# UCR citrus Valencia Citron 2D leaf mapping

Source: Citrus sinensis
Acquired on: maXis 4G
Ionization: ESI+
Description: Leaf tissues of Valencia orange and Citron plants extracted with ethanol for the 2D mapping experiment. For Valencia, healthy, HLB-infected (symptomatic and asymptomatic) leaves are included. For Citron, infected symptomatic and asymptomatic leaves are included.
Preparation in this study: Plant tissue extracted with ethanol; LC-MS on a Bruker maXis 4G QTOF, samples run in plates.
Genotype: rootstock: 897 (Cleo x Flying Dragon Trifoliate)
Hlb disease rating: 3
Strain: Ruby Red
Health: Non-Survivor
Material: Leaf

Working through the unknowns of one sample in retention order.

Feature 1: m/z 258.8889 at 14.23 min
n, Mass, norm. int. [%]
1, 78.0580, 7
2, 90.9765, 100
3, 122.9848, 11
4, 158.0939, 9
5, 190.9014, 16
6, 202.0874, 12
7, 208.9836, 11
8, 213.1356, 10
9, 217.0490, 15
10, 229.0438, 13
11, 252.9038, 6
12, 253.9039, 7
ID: Likely salt cluster ion: CH5O4Cl2Na3K+. A better scan would help confirm this.

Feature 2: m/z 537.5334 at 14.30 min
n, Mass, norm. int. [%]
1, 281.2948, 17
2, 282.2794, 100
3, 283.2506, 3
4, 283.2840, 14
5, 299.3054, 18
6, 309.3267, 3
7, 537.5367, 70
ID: [M+H]+ of C34H68N2O2; a weak lead is N-[2-(hexadecanoylamino)ethyl]hexadecanamide, CCCCCCCCCCCCCCCC(=O)NCCNC(=O)CCCCCCCCCCCCCCC or something close to it.
Possible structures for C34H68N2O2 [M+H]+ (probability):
0.67 N-[2-(hexadecanoylamino)ethyl]hexadecanamide, CCCCCCCCCCCCCCCC(=O)NCCNC(=O)CCCCCCCCCCCCCCC
0.33 other
Peaks:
281.2948 C18H37N2+
282.2794 C18H36NO+
299.3054 C18H39N2O+
537.5367 C34H69N2O2+ precursor

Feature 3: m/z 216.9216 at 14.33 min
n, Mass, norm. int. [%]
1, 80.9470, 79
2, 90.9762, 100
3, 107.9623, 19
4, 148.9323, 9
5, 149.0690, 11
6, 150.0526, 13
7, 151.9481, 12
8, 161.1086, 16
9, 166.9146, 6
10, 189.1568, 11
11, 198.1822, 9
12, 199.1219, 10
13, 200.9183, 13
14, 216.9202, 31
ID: Likely salt cluster ion: C2O2ClF3Na3+. A better scan would help confirm this.

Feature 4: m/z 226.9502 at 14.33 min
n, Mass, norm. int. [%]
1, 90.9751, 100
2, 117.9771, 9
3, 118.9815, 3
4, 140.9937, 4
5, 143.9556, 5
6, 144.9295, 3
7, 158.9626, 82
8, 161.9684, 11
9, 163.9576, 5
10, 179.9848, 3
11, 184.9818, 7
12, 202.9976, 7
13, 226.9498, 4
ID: Likely inorganic or metal-containing ion.

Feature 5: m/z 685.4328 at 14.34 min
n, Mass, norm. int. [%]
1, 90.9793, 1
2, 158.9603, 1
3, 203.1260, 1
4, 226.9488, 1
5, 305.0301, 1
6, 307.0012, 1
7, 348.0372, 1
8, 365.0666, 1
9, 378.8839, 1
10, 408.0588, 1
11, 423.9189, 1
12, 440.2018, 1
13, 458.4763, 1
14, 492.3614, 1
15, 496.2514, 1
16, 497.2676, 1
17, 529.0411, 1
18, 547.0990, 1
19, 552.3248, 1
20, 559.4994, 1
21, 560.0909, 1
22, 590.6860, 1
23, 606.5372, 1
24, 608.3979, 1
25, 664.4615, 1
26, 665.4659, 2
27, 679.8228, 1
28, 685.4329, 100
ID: Ion formula C42H63NaO4P+; adduct and structure open. Another ion of the same compound would help confirm this.

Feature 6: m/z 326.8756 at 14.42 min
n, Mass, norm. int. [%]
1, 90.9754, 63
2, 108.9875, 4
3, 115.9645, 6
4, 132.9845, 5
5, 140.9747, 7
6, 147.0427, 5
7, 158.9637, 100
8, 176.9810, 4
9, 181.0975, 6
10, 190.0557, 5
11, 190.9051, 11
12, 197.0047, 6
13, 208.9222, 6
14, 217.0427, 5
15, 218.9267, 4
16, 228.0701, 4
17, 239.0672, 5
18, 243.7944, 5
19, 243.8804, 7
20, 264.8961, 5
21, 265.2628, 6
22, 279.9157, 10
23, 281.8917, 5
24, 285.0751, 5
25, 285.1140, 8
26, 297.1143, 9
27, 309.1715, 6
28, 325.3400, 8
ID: Likely inorganic or metal-containing ion. A better scan would help confirm this.

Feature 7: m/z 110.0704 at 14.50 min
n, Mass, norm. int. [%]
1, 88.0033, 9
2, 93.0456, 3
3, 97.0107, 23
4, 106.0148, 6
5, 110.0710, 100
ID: Ion formula C5H8N3+; adduct and structure open. A better scan would help confirm this.

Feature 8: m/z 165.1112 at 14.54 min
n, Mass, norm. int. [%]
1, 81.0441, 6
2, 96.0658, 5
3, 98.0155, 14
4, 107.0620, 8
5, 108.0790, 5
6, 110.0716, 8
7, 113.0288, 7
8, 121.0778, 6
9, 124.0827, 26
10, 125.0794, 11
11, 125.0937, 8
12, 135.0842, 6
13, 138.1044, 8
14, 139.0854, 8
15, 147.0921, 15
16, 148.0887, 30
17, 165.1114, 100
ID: Best ion formula, uncertain: C6H14N4Na+. The call may need more than this one scan.

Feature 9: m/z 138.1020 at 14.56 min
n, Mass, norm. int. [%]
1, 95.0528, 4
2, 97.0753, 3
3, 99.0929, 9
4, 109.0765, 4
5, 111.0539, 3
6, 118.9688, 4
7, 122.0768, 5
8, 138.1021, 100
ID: C7H12N3+; most likely C7H11N3 as [M+H]+. No structure assigned.
Possible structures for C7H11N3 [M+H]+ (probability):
0.20 2,3-dimethyl-6,6a-dihydro-3aH-pyrrolo[2,3-d]imidazole, CC1=NC2CC=NC2N1C
0.09 3-methyl-4,5,6,7-tetrahydro-3aH-pyrazolo[4,3-c]pyridine, CC1=NN=C2CCNCC12
0.08 1,2,3,4,4a,5-hexahydropyrido[4,3-d]pyrimidine, C1=NCC2CNCNC2=C1
0.63 other
Peaks:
97.0753 C5H9N2+ (loss of C2H3N)
99.0929 C5H11N2+ (loss of C2HN)
109.0765 C6H9N2+ (loss of CH3N)
138.1021 C7H12N3+ precursor

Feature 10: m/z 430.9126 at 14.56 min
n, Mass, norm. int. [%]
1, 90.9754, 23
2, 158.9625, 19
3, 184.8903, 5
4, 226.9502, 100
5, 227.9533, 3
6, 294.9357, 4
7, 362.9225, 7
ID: Likely inorganic or metal-containing ion.

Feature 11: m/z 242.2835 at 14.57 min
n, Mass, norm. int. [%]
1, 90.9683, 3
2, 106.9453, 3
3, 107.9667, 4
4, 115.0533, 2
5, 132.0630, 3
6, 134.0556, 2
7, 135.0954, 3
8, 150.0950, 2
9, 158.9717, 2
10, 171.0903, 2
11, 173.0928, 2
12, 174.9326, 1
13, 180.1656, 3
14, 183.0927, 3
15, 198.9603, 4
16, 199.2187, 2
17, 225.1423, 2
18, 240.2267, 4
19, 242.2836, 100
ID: Best ion formula, uncertain: C16H36N+. A better scan would help confirm this.

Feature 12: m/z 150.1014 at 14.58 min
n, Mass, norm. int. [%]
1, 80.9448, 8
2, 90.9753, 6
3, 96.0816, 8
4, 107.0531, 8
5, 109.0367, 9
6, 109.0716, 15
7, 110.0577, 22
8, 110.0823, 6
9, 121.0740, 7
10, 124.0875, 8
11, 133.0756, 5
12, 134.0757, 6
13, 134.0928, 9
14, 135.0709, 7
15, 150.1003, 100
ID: Mass differences fit NH3 to 133.0756. Fragments with one fitting formula: 96.0816 C6H10N+.

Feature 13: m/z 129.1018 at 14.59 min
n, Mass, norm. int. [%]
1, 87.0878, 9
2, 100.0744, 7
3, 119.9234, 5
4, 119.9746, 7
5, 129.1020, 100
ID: Best ion formula, uncertain: C6H13N2O+.

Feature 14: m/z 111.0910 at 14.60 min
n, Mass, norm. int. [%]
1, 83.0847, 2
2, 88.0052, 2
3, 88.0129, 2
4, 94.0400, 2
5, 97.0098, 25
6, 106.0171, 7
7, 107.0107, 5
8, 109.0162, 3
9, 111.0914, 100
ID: Best ion formula, uncertain: C6H11N2+.

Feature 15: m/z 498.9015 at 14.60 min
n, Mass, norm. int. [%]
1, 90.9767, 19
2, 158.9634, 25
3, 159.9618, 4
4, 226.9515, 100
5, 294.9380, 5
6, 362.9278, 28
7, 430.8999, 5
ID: Likely inorganic or metal-containing ion.
